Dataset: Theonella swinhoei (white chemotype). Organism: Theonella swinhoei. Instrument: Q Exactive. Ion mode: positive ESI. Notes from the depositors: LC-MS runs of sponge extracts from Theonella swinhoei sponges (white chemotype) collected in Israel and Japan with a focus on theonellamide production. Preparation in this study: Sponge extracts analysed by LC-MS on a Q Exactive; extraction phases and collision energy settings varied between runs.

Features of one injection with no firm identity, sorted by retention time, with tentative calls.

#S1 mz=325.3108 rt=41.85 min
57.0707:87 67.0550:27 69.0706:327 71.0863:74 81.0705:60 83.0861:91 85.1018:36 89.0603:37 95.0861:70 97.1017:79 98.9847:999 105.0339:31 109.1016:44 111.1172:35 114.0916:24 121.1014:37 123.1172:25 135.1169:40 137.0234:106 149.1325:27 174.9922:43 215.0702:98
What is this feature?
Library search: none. No confident formula. Low-mass fragments fit 97.1017 C7H13+, 95.0861 C7H11+, 83.0861 C6H11+, 81.0705 C6H9+, 71.0863 C5H11+, 69.0706 C5H9+.

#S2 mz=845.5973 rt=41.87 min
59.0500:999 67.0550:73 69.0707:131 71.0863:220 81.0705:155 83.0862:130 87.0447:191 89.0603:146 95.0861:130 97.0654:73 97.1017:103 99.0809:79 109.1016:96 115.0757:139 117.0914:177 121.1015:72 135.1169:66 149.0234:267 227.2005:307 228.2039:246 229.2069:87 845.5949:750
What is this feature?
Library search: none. No confident formula. Low-mass fragments fit 135.1169 C10H15+, 121.1015 C9H13+, 117.0914 C6H13O2+, 115.0757 C6H11O2+, 109.1016 C8H13+, 99.0809 C6H11O+, 97.1017 C7H13+, 97.0654 C6H9O+, 95.0861 C7H11+, 89.0603 C4H9O2+, 87.0447 C4H7O2+, 83.0862 C6H11+, 81.0705 C6H9+, 71.0863 C5H11+, 69.0707 C5H9+, 67.0550 C5H7+, 59.0500 C3H7O+.

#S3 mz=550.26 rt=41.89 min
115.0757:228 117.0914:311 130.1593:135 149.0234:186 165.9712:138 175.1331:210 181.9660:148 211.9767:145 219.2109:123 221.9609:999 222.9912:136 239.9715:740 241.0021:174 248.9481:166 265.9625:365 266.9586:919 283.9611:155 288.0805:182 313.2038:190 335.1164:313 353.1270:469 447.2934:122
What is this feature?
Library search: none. No confident formula. Low-mass fragments fit 130.1593 C8H20N+, 117.0914 C6H13O2+, 115.0757 C6H11O2+.
